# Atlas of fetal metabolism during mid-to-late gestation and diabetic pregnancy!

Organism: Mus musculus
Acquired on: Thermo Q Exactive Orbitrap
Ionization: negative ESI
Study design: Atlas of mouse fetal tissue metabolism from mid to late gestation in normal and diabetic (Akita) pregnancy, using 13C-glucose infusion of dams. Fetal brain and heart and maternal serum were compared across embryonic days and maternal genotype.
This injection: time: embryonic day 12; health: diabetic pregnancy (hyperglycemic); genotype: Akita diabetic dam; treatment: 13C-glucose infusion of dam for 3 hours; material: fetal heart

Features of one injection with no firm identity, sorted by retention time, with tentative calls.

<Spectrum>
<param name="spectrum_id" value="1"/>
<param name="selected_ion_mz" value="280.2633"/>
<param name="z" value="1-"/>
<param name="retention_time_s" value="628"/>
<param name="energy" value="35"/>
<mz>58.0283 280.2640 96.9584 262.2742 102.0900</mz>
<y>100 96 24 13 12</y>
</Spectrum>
Tentative composition C18H34NO-. Much of the strong signal is not assigned to this ion.

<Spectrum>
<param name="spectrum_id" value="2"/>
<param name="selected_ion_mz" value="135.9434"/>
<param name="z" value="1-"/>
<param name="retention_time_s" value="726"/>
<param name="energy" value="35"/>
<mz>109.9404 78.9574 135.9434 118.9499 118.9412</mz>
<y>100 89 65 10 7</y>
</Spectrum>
Reads as inorganic or metal-containing ion.

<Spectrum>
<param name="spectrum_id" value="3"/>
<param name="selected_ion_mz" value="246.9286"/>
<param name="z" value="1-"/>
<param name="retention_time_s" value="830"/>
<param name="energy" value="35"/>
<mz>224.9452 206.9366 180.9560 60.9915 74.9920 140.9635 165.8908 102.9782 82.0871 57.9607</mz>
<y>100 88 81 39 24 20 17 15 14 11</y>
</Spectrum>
Reads as inorganic or metal-containing ion.

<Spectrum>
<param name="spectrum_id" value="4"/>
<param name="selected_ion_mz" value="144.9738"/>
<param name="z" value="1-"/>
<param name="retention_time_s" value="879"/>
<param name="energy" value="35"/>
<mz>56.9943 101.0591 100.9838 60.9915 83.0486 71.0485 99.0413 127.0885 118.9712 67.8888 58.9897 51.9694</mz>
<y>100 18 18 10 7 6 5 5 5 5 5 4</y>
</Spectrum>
Precursor loses CO2 to 100.9838.

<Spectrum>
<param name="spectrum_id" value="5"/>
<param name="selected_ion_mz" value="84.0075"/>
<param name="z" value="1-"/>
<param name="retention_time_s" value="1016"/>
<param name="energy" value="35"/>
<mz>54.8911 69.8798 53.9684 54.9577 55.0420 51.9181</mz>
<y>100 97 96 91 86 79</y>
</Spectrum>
Reads as inorganic or metal-containing ion.

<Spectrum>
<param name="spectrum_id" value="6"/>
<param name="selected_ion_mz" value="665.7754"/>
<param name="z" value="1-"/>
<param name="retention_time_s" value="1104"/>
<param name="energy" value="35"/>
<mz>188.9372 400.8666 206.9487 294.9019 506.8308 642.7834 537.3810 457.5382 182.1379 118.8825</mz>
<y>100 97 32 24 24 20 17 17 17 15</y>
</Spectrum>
Reads as inorganic or metal-containing ion.

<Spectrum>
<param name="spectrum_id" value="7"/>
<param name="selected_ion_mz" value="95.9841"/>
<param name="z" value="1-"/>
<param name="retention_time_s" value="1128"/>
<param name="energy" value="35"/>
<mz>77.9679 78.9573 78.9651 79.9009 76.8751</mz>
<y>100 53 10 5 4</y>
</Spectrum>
Reads as inorganic or metal-containing ion.

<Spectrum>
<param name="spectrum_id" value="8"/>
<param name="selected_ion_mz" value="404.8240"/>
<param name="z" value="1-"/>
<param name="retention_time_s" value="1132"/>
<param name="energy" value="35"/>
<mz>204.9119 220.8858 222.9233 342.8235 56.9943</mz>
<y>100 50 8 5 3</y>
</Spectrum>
Reads as inorganic or metal-containing ion.
